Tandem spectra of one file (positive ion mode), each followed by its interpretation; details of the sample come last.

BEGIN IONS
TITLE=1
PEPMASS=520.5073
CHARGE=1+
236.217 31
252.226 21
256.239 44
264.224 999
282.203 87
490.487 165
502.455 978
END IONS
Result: Composition C34H66NO2+; not identified further. This scan alone may not settle the call. Some main peaks are unassigned, so the spectrum may be mixed. tR 21.2 min.

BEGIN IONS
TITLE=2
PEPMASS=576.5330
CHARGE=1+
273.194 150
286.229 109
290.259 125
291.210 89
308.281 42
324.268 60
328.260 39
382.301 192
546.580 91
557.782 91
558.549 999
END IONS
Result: Composition C37H70NO3+; not identified further. This scan alone may not settle the call. Some main peaks are unassigned, so the spectrum may be mixed. tR 21.2 min.

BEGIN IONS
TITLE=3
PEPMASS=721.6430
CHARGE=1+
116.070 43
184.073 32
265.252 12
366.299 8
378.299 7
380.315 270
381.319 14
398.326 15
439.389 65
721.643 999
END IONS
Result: Tentative formulas, best first: C44H85N2O5+ (93% of fragment height). If C44H85N2O5+: assigned ions: 439.389 C26H51N2O3+, 398.326 C23H44NO4+, 380.315 C23H42NO3+, 265.252 C18H33O+, 116.070 C5H10NO2+. tR 21.3 min.

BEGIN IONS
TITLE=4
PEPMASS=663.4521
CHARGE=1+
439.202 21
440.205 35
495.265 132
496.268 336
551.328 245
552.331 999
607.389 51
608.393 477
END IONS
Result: Likely formula C42H63O4P ([M+H]+, ion C42H64O4P+). Some main peaks are unassigned, so the spectrum may be mixed. tR 21.3 min.

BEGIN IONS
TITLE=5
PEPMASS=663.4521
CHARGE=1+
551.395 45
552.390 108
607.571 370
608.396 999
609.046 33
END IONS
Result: [M+H]+ of C42H63O4P; best candidate, uncertain: Tris(2,4-di-tert-butylphenyl)phosphate, CC(C)(C)c1ccc(OP(=O)(Oc2ccc(C(C)(C)C)cc2C(C)(C)C)Oc2ccc(C(C)(C)C)cc2C(C)(C)C)c(C(C)(C)C)c1. This scan alone may not settle the call. (p = 0.55). tR 21.3 min.
Candidates for C42H63O4P [M+H]+, with the chance of each: Tris(2,4-di-tert-butylphenyl)phosphate, CC(C)(C)c1ccc(OP(=O)(Oc2ccc(C(C)(C)C)cc2C(C)(C)C)Oc2ccc(C(C)(C)C)cc2C(C)(C)C)c(C(C)(C)C)c1, p=0.55; none of these, p=0.45
Peaks: 608.396: C38H57O4P+•

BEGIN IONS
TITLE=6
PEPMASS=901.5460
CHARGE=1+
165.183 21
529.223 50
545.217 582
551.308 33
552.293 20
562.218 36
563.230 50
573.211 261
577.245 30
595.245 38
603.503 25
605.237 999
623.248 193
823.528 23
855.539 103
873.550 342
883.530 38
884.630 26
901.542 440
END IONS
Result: Ion formula probably C55H73N4O7+. (p = 0.64). tR 21.4 min.
Candidates for C55H72N4O7 [M+H]+, with the chance of each: C=Cc1c(C)c2cc3nc(c4c5[nH]c(cc6nc(cc1[nH]2)C(C=O)=C6CC)c(C)c5C(=O)C4(O)C(=O)OC)C(CCC(=O)OCC=C(C)CCCC(C)CCCC(C)CCCC(C)C)C3C, p=0.43; none of these, p=0.57
Peaks: 901.542: precursor; 873.550: C54H73N4O6+ (loss of CO); 855.539: C54H71N4O5+ (loss of CH2O2); 623.248: C35H35N4O7+; 605.237: C35H33N4O6+; 573.211: C34H29N4O5+; 545.217: C33H29N4O4+

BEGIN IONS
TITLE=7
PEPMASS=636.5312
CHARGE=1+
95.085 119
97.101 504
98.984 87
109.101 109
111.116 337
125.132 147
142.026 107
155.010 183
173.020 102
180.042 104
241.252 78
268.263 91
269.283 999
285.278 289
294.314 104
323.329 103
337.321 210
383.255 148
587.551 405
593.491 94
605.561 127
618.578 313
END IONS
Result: Probably PE O-30:0, C35H74NO6P, as [M+H]+. (p = 0.89). tR 21.4 min.
Peaks: 593.491: C33H70O6P+ (loss of C2H5N); 383.255: C18H40O6P+; 323.329: C22H43O+; 294.314: C20H40N+; 285.278: C18H37O2+; 269.283: C18H37O+; 268.263: C17H34NO+; 241.252: C16H33O+; 180.042: C5H11NO4P+; 173.020: C3H10O6P+; 155.010: C3H8O5P+; 142.026: C2H9NO4P+; 125.132: C9H17+; 111.116: C8H15+; 109.101: C8H13+; 98.984: H4O4P+; 97.101: C7H13+; 95.085: C7H11+

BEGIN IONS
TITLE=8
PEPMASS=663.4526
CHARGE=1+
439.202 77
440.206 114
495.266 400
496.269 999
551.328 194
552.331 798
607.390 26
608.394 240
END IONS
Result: Composition C42H64O4P+; not identified further. tR 21.4 min.

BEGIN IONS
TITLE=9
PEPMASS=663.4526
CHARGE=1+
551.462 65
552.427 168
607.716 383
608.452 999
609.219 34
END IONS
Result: Composition C42H64O4P+; not identified further. This scan alone may not settle the call. Some main peaks are unassigned, so the spectrum may be mixed. tR 21.4 min.

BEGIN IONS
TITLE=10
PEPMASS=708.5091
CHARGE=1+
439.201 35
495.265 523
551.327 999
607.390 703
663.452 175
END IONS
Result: Neutral losses: C2H7N to 663.452. Tentative formulas, best first: C44H71NO4P+ (100% of fragment height). tR 21.5 min.

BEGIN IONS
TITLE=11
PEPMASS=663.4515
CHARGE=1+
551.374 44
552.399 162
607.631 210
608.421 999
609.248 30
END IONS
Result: Composition C42H64O4P+; not identified further. This scan alone may not settle the call. tR 21.6 min.

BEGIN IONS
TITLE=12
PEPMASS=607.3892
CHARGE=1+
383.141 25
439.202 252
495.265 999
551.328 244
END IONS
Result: Likely formula C38H55O4P ([M+H]+, ion C38H56O4P+). Likely class: Organic phosphoric acids and derivatives. (p = 0.88). tR 21.6 min.
Candidates for C38H55O4P [M+H]+, with the chance of each: CC(C)(C)c1ccc(OP(=O)(Oc2ccc(C(C)(C)C)cc2C(C)(C)C)Oc2ccc(C(C)(C)C)cc2C(C)(C)C)cc1 (in silico), p=0.16; (2-tert-butylphenyl) bis(2,4-ditert-butylphenyl) phosphate, CC(C)(C)c1ccc(OP(=O)(Oc2ccccc2C(C)(C)C)Oc2ccc(C(C)(C)C)cc2C(C)(C)C)c(C(C)(C)C)c1, p=0.04; none of these, p=0.80
Peaks: 551.328: C34H48O4P+ (loss of C4H8); 495.265: C30H40O4P+ (loss of C8H16); 439.202: C26H32O4P+ (loss of C12H24)

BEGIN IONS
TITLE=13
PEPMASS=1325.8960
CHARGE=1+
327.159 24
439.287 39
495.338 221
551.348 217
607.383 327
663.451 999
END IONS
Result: Composition C84H127O8P2+; not identified further. Another ion of the same compound would help confirm this. Some main peaks are unassigned, so the spectrum may be mixed. tR 21.6 min.

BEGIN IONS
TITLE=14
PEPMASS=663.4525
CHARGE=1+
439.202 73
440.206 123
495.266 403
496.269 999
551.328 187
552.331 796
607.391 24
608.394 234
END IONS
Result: Composition C42H64O4P+; not identified further. tR 21.7 min.

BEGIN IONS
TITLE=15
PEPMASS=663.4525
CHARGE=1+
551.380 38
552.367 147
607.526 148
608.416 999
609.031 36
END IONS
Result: Composition C42H64O4P+; not identified further. This scan alone may not settle the call. tR 21.8 min.

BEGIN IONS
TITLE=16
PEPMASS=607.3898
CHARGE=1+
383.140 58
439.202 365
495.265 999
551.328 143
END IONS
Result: Likely formula C38H55O4P ([M+H]+, ion C38H56O4P+). Likely class: Organic phosphoric acids and derivatives. (p = 0.88). tR 21.8 min.
Candidates for C38H55O4P [M+H]+, with the chance of each: CC(C)(C)c1ccc(OP(=O)(Oc2ccc(C(C)(C)C)cc2C(C)(C)C)Oc2ccc(C(C)(C)C)cc2C(C)(C)C)cc1 (in silico), p=0.16; (2-tert-butylphenyl) bis(2,4-ditert-butylphenyl) phosphate, CC(C)(C)c1ccc(OP(=O)(Oc2ccccc2C(C)(C)C)Oc2ccc(C(C)(C)C)cc2C(C)(C)C)c(C(C)(C)C)c1, p=0.04; none of these, p=0.80
Peaks: 551.328: C34H48O4P+ (loss of C4H8); 495.265: C30H40O4P+ (loss of C8H16); 439.202: C26H32O4P+ (loss of C12H24); 383.140: C22H24O4P+

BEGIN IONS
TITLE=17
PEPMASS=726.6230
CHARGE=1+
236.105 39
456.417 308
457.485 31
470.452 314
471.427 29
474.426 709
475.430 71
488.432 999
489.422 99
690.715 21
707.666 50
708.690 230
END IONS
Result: Likely formula C43H83NO7 ([M+H]+, ion C43H84NO7+). Likely class: Glycerolipids. This scan alone may not settle the call. (p = 0.93). tR 21.8 min.
Peaks: 488.432: C28H58NO5+

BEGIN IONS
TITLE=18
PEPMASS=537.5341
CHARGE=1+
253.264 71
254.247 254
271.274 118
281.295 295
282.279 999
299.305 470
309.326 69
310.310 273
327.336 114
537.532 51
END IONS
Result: Tentatively N-[2-(hexadecanoylamino)ethyl]hexadecanamide, CCCCCCCCCCCCCCCC(=O)NCCNC(=O)CCCCCCCCCCCCCCC or a related isomer (C34H68N2O2, [M+H]+). Likely class: Fatty Acyls. (p = 0.57). tR 21.9 min.
Candidates for C34H68N2O2 [M+H]+, with the chance of each: N-[2-(hexadecanoylamino)ethyl]hexadecanamide, CCCCCCCCCCCCCCCC(=O)NCCNC(=O)CCCCCCCCCCCCCCC, p=0.57; CCCCCCCCCCCCCCCCCC(=O)NCCNC(=O)CCCCCCCCCCCCC (in silico), p=0.04; none of these, p=0.39
Peaks: 537.532: precursor; 327.336: C20H43N2O+; 310.310: C20H40NO+; 309.326: C20H41N2+; 299.305: C18H39N2O+; 282.279: C18H36NO+; 281.295: C18H37N2+; 271.274: C16H35N2O+; 254.247: C16H32NO+; 253.264: C16H33N2+

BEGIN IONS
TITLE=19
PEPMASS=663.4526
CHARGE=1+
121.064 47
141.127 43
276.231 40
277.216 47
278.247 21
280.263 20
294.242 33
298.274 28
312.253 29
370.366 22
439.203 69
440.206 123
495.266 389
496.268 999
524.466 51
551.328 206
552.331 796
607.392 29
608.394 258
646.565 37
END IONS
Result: Composition C42H64O4P+; not identified further. tR 21.9 min.

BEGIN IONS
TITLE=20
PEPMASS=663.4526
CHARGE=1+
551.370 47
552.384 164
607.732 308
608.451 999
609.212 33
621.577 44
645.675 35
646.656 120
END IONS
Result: Composition C42H64O4P+; not identified further. This scan alone may not settle the call. Some main peaks are unassigned, so the spectrum may be mixed. tR 21.9 min.

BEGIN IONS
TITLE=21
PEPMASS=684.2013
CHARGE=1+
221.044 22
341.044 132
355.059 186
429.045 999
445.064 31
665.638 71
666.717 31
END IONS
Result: Reads as siloxane background ion. This scan alone may not settle the call. (p = 0.93). tR 22.0 min.

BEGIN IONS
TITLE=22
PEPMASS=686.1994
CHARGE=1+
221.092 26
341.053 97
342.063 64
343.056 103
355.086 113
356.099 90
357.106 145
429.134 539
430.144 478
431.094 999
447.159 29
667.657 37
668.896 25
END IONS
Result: Reads as siloxane background ion. This scan alone may not settle the call. (p = 0.93). tR 22.0 min.

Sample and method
Source given for the study: soil microbial community
Instrument: LTQ Orbitrap Velos Pro
This injection: time: 0 min after wet-up; material: arid grassland soil; method: LC-MS/MS positive mode, reversed-phase lipidomics; treatment: dry soil, no rewetting
Dataset: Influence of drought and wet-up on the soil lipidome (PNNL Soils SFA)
Keywords: soil lipidomics, drought, wet-up
